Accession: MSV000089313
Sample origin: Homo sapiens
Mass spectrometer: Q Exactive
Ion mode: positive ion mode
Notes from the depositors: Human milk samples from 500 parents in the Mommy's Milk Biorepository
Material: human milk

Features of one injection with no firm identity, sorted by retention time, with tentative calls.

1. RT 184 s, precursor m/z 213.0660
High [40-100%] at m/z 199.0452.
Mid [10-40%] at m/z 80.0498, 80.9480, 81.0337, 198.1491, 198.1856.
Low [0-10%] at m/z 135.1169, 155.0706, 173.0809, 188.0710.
Tentative composition C12H9N2O2+. This scan alone may not settle the call. Some main peaks are unassigned, so the spectrum may be mixed.

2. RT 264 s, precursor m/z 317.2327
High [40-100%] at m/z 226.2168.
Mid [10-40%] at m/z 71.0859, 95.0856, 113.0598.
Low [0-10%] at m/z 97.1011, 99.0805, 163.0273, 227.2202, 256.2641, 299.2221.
Tentative composition C17H33O5+. Another ion of the same compound would help confirm this. Some main peaks are unassigned, so the spectrum may be mixed.

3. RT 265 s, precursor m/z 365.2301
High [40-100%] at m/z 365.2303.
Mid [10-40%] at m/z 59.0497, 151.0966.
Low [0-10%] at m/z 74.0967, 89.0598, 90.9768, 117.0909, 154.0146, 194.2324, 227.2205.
Tentative composition C19H34NaO5+. Another ion of the same compound would help confirm this. Confidence 0.86.
Peak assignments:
- 365.2303 = C19H34NaO5+ precursor
- 151.0966 = C6H15O4+
- 117.0909 = C6H13O2+
- 59.0497 = C3H7O+

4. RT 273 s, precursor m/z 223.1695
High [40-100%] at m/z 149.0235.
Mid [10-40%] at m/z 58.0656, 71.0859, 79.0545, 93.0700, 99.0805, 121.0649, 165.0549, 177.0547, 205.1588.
Ion formula C14H23O2+; adduct and structure open. Possibly formed in the source. Some main peaks are unassigned, so the spectrum may be mixed.

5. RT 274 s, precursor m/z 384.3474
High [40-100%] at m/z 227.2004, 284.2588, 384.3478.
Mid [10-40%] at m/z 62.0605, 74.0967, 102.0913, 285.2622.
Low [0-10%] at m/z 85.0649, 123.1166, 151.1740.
C23H46NO3+; most likely C23H45NO3 as [M+H]+. No structure assigned. Confidence 0.88.
Chance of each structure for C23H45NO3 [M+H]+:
- CCCCCCCCCCCC(=O)OCCN1C(C)(C)CC(O)CC1(C)C (in silico): 20%
- other: 80%
Peak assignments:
- 384.3478 = C23H46NO3+ precursor
- 284.2588 = C17H34NO2+ (loss of C6H12O)
- 227.2004 = C14H27O2+ (loss of C9H19NO)
- 123.1166 = C9H15+
- 102.0913 = C5H12NO+
- 85.0649 = C5H9O+
- 74.0967 = C4H12N+
- 62.0605 = C2H8NO+

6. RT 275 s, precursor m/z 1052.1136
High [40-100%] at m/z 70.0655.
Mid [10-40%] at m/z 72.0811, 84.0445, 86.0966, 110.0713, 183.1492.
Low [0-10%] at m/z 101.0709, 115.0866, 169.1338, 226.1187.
Small ions: 169.1338 C9H17N2O+, 115.0866 C5H11N2O+, 110.0713 C5H8N3+, 101.0709 C4H9N2O+, 86.0966 C5H12N+, 84.0445 C4H6NO+, 72.0811 C4H10N+, 70.0655 C4H8N+.

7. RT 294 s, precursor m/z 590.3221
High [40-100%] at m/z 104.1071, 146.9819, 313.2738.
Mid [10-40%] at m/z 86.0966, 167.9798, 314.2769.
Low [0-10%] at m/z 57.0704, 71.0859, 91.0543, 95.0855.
Tentatively the lipid LPC 22:6 (C30H50NO7P, [M+Na]+). This scan alone may not settle the call. Confidence 0.65.
Peak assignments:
- 313.2738 = C19H37O3+
- 146.9819 = C2H5NaO4P+
- 104.1071 = C5H14NO+
- 95.0855 = C7H11+
- 91.0543 = C7H7+
- 86.0966 = C5H12N+
- 71.0859 = C5H11+
- 57.0704 = C4H9+

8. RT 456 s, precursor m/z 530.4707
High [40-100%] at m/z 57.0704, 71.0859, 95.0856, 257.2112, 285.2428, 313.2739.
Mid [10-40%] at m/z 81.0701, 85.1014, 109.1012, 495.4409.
Small ions: 109.1012 C8H13+, 95.0856 C7H11+, 85.1014 C6H13+, 81.0701 C6H9+, 71.0859 C5H11+.
